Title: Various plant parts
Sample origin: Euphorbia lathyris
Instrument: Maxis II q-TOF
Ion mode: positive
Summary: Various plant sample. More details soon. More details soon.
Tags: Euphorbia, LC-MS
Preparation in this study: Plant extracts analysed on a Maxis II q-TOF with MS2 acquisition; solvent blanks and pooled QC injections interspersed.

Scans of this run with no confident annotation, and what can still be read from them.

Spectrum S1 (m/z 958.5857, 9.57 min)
s (> 50 %) | 151.074 [C9H11O2+] 159.115
m (10–50 %) | 105.068 [C8H9+] 107.085 [C8H11+] 119.086 [C9H11+] 123.080 [C8H11O+] 133.104 147.120 157.103 958.594 [C53H84NO14+ precursor]
Interpretation: Tentative composition C53H84NO14+. A better scan would help confirm this. (p = 0.86)

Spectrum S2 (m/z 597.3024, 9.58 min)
s (> 50 %) | 293.152 [C20H21O2+] 311.163 [C20H23O3+]
m (10–50 %) | 107.048 [C7H7O+] 149.095 [C10H13O+] 223.113 237.166 247.147 [C19H19+] 265.157 [C19H21O+] 275.146 [C13H23O6+] 283.166 [C19H23O2+]
Interpretation: Likely formula C34H44O9 ([M+H]+, ion C34H45O9+). Likely class: Prenol lipids. (p = 0.81)

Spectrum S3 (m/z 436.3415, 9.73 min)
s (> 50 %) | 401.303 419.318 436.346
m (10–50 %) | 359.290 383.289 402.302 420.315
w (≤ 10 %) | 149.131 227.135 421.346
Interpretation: Losses from the precursor: H2O + NH3 to 401.303. No confident formula. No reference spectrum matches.

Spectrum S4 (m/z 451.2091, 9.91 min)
s (> 50 %) | 311.163 [C20H23O3+]
m (10–50 %) | 265.159 275.142 [C20H19O+] 283.167 [C19H23O2+] 293.152 [C20H21O2+] 312.168 329.172 [C20H25O4+]
w (≤ 10 %) | 233.129 247.148 [C19H19+] 251.145
Interpretation: Tentative composition C27H31O6+. Another ion of the same compound would help confirm this. (p = 0.84)

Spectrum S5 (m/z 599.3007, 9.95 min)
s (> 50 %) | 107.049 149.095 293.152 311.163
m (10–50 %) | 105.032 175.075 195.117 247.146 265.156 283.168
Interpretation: By mass alone: 107.049 C7H7O+. No confident formula. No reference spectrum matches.

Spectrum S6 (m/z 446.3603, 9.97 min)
s (> 50 %) | 411.323 [C28H43O2+ (loss of H2O + NH3)] 429.337
m (10–50 %) | 177.162 [C13H21+] 193.122 [C12H17O2+] 207.135 [C13H19O2+] 217.198 412.331 [C28H44O2+•] 430.335
w (≤ 10 %) | 191.179 [C14H23+] 203.180
Interpretation: Tentative composition C28H48NO3+. Another ion of the same compound would help confirm this. (p = 0.67)

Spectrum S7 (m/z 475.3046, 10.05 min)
s (> 50 %) | 271.204 [C19H27O+] 281.188 [C20H25O+] 299.199 [C20H27O2+] 415.282 [C26H39O4+ (loss of C2H4O2)]
m (10–50 %) | 175.147 [C13H19+] 177.053 [C10H9O3+] 197.133 215.143 [C15H19O+] 225.127 [C16H17O+] 253.195
Interpretation: Tentative composition C28H43O6+. (p = 0.84)

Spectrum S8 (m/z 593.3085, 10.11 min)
s (> 50 %) | 107.049 [C7H7O+] 265.157 [C19H21O+] 293.153 [C20H21O2+] 353.172 [C22H25O4+]
m (10–50 %) | 149.095 [C10H13O+] 237.164 247.148 [C19H19+] 275.141 [C20H19O+] 311.161 [C20H23O3+] 593.302 [C35H45O8+ precursor]
Interpretation: Tentative composition C35H45O8+. Another ion of the same compound would help confirm this. (p = 0.69)
